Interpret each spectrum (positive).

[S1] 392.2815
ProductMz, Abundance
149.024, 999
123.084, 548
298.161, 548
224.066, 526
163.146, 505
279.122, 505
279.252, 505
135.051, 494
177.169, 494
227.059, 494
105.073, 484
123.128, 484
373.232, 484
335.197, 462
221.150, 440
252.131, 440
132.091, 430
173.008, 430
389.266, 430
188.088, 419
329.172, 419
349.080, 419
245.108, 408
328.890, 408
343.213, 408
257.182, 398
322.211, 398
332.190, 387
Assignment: Best ion formula, uncertain: C23H38NO4+. The call may need more than this one scan. Some main peaks are unassigned, so the spectrum may be mixed. Retention 8.2 min.

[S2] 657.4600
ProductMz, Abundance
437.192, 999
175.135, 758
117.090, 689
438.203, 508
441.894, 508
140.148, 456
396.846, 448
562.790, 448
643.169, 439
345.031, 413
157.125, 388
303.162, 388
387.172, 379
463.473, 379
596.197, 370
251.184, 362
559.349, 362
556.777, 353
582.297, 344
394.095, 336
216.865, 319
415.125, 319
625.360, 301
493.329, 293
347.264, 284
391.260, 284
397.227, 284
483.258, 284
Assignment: Best ion formula, uncertain: C34H66NaO10+. The call may need more than this one scan. Some main peaks are unassigned, so the spectrum may be mixed. Retention 5.9 min.

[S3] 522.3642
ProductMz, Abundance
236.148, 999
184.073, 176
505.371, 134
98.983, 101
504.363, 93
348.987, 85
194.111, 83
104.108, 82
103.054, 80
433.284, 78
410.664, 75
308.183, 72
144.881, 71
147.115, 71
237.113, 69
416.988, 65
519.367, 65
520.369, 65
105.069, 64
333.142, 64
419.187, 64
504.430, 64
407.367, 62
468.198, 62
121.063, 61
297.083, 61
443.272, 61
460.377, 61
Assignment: Best ion formula, uncertain: C26H53NO7P+. This scan alone may not settle the call. Retention 6.7 min.

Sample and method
Listed for the study as a whole: Acropora, Porites
Acquired on: maXis
Sample: setting: Malden island; transect sample: C; extract: 70% methanol; method: maXis qTOF positive mode; material: coral or algae tissue disc
Study: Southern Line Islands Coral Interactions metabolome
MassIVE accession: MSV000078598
